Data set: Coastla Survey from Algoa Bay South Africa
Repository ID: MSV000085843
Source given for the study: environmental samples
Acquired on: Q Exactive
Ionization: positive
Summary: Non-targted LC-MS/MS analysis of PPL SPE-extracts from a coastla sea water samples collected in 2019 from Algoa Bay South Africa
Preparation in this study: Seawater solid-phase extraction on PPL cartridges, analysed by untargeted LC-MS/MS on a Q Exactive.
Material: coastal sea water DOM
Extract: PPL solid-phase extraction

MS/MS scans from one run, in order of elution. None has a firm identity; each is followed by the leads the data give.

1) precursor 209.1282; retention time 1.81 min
87.0444 2% <C4H7O2+ loss of C7H10N2>, 93.0702 1% <C7H9+ loss of C4H8N2O2>, 100.0760 2% <C5H10NO+ loss of C6H7NO>, 103.0392 1%, 107.0858 1% <C8H11+ loss of C3H6N2O2>
121.0648 1% <C8H9O+ loss of C3H8N2O>, 128.0707 3% <C6H10NO2+ loss of C5H7N>, 136.0755 2% <C8H10NO+ loss of C3H7NO>, 150.0912 4% <C9H12NO+ loss of C2H5NO>, 163.1230 3% <C10H15N2+ loss of CH2O2>
164.0703 3% <C9H10NO2+ loss of C2H7N>, 178.0862 11% <C10H12NO2+ loss of CH5N>, 181.0969 2% <C9H13N2O2+ loss of C2H4>, 181.1334 2% <C10H17N2O+ loss of CO>, 191.0807 5%
191.1186 6% <C11H15N2O+ loss of H2O>, 192.0641 2%, 209.1284 100% <precursor>
Interpretation: Ion formula probably C11H17N2O2+. Confidence 0.69.

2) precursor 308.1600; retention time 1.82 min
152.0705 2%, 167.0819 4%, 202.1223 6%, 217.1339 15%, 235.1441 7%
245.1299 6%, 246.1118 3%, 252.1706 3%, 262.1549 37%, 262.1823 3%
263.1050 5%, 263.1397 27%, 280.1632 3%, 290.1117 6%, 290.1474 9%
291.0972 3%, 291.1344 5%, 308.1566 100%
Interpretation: Mass differences fit NH3 to 291.1344, CH3NO to 263.1397, CH2O2 to 262.1549. Candidate ion formulas, none certain: C15H22N3O4+, score 0.96. Top candidate: [M+H]+ of C15H21N3O4. If C15H22N3O4+: main product ions: 291.1344 C15H19N2O4+, 263.1397 C14H19N2O3+, 262.1549 C14H20N3O2+, 252.1706 C13H22N3O2+, 235.1441 C13H19N2O2+, 217.1339 C13H17N2O+, 202.1223 C13H16NO+, 167.0819 C8H11N2O2+, 152.0705 C8H10NO2+.

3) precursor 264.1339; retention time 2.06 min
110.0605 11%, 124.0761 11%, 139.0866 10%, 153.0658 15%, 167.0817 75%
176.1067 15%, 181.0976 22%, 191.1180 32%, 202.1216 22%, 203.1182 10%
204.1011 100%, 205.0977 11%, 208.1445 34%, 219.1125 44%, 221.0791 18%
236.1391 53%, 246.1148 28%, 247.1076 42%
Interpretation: Mass differences fit NH3 to 247.1076, CO to 236.1391, CH3NO to 219.1125. Low-mass fragments fit 167.0817 C8H11N2O2+, 153.0658 C7H9N2O2+, 139.0866 C7H11N2O+, 124.0761 C7H10NO+, 110.0605 C6H8NO+.
